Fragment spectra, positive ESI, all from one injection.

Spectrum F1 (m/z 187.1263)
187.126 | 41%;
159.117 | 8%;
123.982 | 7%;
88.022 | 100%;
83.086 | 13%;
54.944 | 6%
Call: Ion C9H19N2S+, likely [M+H]+ of C9H18N2S; structure open. tR 190 s.
Structure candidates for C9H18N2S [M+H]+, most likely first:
3-butyl-2,3,6,7-tetrahydro-1,4-thiazepin-5-amine, CCCCC1CSCCC(N)=N1, p=0.06
N-ethyl-4-propan-2-yl-1,3-thiazinan-2-imine, CCN=C1NC(C(C)C)CCS1, p=0.05
CSCC(N)=NC1CCCCC1 (in silico), p=0.03
something else, p=0.86
Peak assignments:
83.086 C6H11+
88.022 C3H6NS+ loss of C6H13N
187.126 precursor

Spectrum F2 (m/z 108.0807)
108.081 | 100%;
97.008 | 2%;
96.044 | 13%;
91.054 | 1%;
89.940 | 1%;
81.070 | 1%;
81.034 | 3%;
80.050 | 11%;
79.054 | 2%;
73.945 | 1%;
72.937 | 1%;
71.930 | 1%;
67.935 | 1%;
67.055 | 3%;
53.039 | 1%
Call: Tentative composition C7H10N+. tR 20 s.

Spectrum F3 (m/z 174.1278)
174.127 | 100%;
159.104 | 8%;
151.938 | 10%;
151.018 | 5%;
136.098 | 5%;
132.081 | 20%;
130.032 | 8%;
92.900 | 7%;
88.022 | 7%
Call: Ion C12H16N+, likely [M+H]+ of C12H15N; structure open. tR 265 s.

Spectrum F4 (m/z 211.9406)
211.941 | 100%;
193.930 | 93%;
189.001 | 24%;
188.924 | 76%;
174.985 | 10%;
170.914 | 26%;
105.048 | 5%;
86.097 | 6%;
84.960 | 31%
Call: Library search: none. No formula scored well. Losses from the precursor: H2O to 193.930. tR 18 s.

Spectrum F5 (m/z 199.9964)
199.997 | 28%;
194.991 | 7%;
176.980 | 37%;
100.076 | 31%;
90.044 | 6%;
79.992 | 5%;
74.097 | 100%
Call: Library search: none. No formula scored well. tR 193 s.

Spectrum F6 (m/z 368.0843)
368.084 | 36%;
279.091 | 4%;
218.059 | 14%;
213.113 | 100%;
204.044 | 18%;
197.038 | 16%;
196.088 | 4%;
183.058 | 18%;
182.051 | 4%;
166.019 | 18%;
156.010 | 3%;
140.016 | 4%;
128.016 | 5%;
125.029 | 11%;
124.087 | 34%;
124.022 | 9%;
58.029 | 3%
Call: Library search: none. Ranked ion formulas (unconfirmed): C14H18N5O3S2+ 0.37. Low-mass fragments fit 124.087 C6H10N3+. tR 201 s.

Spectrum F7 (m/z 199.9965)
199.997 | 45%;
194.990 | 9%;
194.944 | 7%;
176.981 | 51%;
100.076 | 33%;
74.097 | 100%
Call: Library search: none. No formula scored well. tR 162 s.

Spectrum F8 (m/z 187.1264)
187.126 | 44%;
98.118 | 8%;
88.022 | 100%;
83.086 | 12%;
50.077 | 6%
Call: Ion C9H19N2S+, likely [M+H]+ of C9H18N2S; structure open. tR 266 s.
Structure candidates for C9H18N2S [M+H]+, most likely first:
3-(2-methylpropyl)-2,3,6,7-tetrahydro-1,4-thiazepin-5-amine, CC(C)CC1CSCCC(N)=N1, p=0.05
N-ethyl-4-propan-2-yl-1,3-thiazinan-2-imine, CCN=C1NC(C(C)C)CCS1, p=0.04
CSCC(N)=NC1CCCCC1 (in silico), p=0.03
something else, p=0.88
Peak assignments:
83.086 C6H11+
88.022 C3H6NS+ loss of C6H13N
187.126 precursor

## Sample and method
MS platform: Q Exactive
Study design: Untargeted LC-MS/MS of saliva from adults with a range of depressive symptoms, lean to obese, to link the oral microbiome and metabolome with obesity, depressive symptoms and inflammation. Saliva was collected at five times across one day. Water blanks and standard mixes were run alongside.
This injection: run type: blank
Data set: SEED - Saliva Dataset
